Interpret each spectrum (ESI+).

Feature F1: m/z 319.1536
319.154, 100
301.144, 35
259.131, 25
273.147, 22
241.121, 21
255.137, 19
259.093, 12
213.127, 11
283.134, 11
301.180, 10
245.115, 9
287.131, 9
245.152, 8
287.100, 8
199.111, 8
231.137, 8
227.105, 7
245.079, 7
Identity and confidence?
C18H23O5+; most likely C18H22O5 as [M+H]+. No structure assigned. Retention time: 6.1 min.
Assigned peaks: 199.111 = C14H15O+; 213.127 = C15H17O+; 227.105 = C15H15O2+ loss of C3H8O3; 231.137 = C15H19O2+ loss of C3H4O3; 241.121 = C16H17O2+ loss of C2H6O3; 245.079 = C14H13O4+ loss of C4H10O; 245.115 = C15H17O3+ loss of C3H6O2; 245.152 = C16H21O2+ loss of C2H2O3; 255.137 = C17H19O2+ loss of CH2O2 + H2O; 259.131 = C16H19O3+ loss of C2H4O2; 273.147 = C17H21O3+ loss of CH2O2; 319.154 = precursor

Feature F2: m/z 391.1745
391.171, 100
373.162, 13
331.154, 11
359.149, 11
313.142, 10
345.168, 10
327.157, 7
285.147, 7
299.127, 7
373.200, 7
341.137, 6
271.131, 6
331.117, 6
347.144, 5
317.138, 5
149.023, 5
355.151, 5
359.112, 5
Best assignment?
C21H27O7+; most likely C21H26O7 as [M+H]+. No structure assigned. Retention time: 6.2 min.
Assigned peaks: 149.023 = C8H5O3+; 271.131 = C17H19O3+; 285.147 = C18H21O3+; 299.127 = C18H19O4+ loss of C3H8O3; 313.142 = C19H21O4+ loss of C2H6O3; 327.157 = C20H23O4+ loss of CH2O2 + H2O; 341.137 = C20H21O5+ loss of CH6O2; 345.168 = C20H25O5+ loss of CH2O2; 391.171 = precursor

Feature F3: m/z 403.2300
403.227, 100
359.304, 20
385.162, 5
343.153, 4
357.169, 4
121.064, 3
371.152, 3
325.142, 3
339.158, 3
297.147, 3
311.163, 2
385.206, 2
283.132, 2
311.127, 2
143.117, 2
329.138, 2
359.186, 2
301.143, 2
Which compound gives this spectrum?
Composition C18H36NaO8+; not identified further. A better scan would help confirm this. Retention time: 6.0 min.

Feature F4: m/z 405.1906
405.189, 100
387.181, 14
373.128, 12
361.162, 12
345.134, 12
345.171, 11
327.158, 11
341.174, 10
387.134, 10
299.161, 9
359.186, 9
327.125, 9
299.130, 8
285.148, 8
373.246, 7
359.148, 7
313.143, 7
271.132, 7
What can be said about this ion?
Composition C22H29O7+; not identified further. A better scan would help confirm this. Retention time: 6.0 min.

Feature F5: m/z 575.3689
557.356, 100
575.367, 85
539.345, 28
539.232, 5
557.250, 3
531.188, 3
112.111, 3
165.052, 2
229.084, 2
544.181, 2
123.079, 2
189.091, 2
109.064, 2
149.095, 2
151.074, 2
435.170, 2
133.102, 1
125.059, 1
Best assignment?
Precursor loses H2O to 557.356, 2 H2O to 539.345. Retention time: 5.9 min.

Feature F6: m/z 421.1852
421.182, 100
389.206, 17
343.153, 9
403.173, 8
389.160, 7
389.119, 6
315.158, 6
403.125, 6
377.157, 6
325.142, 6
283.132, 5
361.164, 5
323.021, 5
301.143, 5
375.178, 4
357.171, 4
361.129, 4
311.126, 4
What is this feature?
C22H29O8+; most likely C22H28O8 as [M+H]+. No structure assigned. Retention time: 6.2 min.
Assigned peaks: 283.132 = C18H19O3+; 301.143 = C18H21O4+; 311.126 = C19H19O4+; 315.158 = C19H23O4+; 325.142 = C20H21O4+ loss of C2H8O4; 343.153 = C20H23O5+ loss of C2H6O3; 375.178 = C21H27O6+ loss of CH2O2; 377.157 = C20H25O7+ loss of C2H4O; 403.173 = C22H27O7+ loss of H2O; 421.182 = precursor

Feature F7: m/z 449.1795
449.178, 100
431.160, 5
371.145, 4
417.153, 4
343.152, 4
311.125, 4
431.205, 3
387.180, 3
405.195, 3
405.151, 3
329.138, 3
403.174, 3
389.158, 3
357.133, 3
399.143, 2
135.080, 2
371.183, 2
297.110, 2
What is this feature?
Best ion formula, uncertain: C23H29O9+. A better scan would help confirm this. Retention time: 6.1 min.
Assigned peaks: 135.080 = C9H11O+; 297.110 = C18H17O4+; 329.138 = C19H21O5+; 343.152 = C20H23O5+; 371.183 = C22H27O5+ loss of CH2O4; 389.158 = C21H25O7+ loss of C2H4O2; 399.143 = C22H23O7+ loss of CH6O2; 403.174 = C22H27O7+ loss of CH2O2; 417.153 = C22H25O8+ loss of CH4O; 449.178 = precursor

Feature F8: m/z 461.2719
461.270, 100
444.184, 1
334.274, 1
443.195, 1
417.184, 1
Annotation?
Composition C21H42NaO9+; not identified further. Another ion of the same compound would help confirm this. Retention time: 6.1 min.

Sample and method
Source given for the study: environmental samples
Instrument: LTQ Orbitrap Elite
Material: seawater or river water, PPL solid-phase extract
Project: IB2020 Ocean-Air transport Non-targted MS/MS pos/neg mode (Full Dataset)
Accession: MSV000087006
